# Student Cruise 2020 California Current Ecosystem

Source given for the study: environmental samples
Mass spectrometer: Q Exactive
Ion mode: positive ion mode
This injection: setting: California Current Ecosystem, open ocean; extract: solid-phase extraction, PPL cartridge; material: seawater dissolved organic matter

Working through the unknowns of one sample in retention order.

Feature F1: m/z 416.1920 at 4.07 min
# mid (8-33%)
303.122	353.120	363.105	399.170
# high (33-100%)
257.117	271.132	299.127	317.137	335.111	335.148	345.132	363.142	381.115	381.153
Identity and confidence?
No annotation.

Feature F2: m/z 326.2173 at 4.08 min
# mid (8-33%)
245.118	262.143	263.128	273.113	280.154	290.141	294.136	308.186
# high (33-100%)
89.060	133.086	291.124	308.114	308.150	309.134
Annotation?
C14H32NO7+; most likely C14H28O7 as [M+NH4]+. No structure assigned.

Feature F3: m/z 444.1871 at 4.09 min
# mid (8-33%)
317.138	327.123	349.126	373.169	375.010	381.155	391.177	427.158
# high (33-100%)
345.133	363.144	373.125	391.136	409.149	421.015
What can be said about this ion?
Ion formula C20H30NO10+; adduct and structure open. This scan alone may not settle the call.
